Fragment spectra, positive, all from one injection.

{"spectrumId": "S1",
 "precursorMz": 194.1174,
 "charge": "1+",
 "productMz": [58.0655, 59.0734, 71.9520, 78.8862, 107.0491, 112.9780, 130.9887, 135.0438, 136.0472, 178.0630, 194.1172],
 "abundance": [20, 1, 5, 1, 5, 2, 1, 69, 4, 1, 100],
 "label": ["C3H8N+", "", "", "", "C7H7O+", "", "", "C8H7O2+", "", "", "precursor"]}
-> [M]+ of C11H16NO2; best candidate, uncertain: (4-carboxyphenyl)methyl-trimethylazanium, C[N+](C)(C)Cc1ccc(C(=O)O)cc1. RT 0.4 min.
Chance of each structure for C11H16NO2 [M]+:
  (4-carboxyphenyl)methyl-trimethylazanium, C[N+](C)(C)Cc1ccc(C(=O)O)cc1, p=57%
  (3-carboxyphenyl)methyl-trimethylazanium, C[N+](C)(C)Cc1cccc(C(=O)O)c1, p=6%
  not listed, p=37%

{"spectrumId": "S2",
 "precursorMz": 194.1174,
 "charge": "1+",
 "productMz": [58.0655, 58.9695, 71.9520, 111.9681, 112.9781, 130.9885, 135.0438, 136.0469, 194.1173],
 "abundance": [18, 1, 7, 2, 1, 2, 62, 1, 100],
 "label": ["C3H8N+", "", "", "", "", "", "C8H7O2+", "", "precursor"]}
-> [M]+ of C11H16NO2; best candidate, uncertain: (4-carboxyphenyl)methyl-trimethylazanium, C[N+](C)(C)Cc1ccc(C(=O)O)cc1. RT 0.6 min.
Chance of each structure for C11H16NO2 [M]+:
  (4-carboxyphenyl)methyl-trimethylazanium, C[N+](C)(C)Cc1ccc(C(=O)O)cc1, p=57%
  (3-carboxyphenyl)methyl-trimethylazanium, C[N+](C)(C)Cc1cccc(C(=O)O)c1, p=6%
  not listed, p=37%

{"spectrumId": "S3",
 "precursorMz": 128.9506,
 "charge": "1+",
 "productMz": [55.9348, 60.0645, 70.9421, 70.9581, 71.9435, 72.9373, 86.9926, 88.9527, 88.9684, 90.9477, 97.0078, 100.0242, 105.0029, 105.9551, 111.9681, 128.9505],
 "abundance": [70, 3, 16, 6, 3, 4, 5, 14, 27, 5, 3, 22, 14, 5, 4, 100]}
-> Reads as inorganic or metal-containing ion. RT 0.4 min.

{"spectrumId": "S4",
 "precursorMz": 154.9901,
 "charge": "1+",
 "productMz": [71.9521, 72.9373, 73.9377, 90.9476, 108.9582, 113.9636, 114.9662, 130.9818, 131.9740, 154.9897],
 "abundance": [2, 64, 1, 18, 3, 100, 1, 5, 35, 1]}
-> Reads as inorganic or metal-containing ion. RT 0.5 min.

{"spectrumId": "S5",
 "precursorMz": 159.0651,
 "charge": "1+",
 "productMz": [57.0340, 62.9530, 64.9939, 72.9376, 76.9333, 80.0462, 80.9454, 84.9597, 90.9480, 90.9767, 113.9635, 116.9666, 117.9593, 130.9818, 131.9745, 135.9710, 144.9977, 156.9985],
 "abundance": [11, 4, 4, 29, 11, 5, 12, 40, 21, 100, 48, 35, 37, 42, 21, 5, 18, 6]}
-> Reads as inorganic or metal-containing ion. RT 0.3 min.

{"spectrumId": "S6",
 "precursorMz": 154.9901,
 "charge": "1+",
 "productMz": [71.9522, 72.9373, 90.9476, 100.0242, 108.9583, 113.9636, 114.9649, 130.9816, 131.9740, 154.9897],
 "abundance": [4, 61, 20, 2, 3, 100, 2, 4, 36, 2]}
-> Reads as inorganic or metal-containing ion. RT 0.3 min.

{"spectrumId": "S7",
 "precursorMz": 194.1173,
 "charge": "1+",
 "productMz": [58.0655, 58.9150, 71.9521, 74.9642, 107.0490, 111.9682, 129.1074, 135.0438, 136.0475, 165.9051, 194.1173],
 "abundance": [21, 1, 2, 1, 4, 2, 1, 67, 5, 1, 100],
 "label": ["C3H8N+", "", "", "", "C7H7O+", "", "", "C8H7O2+", "", "", "precursor"]}
-> [M]+ of C11H16NO2; best candidate, uncertain: (4-carboxyphenyl)methyl-trimethylazanium, C[N+](C)(C)Cc1ccc(C(=O)O)cc1. RT 0.1 min.
Chance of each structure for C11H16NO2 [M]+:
  (4-carboxyphenyl)methyl-trimethylazanium, C[N+](C)(C)Cc1ccc(C(=O)O)cc1, p=58%
  (3-carboxyphenyl)methyl-trimethylazanium, C[N+](C)(C)Cc1cccc(C(=O)O)c1, p=6%
  not listed, p=36%

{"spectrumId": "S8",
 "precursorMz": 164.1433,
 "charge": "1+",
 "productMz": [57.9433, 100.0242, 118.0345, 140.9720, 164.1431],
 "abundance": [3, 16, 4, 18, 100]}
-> Tentative composition C11H18N+. A better scan would help confirm this. RT 0.5 min.

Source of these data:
Organism or sample type: Rattus
Mass spectrometer: Q Exactive
Preparation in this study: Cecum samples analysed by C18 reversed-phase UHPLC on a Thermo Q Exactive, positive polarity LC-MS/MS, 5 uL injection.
Sample: method: C18 reversed-phase UHPLC, Q Exactive, positive mode; material: standard mix; run type: standard
Study: SEED - Rat Cecum
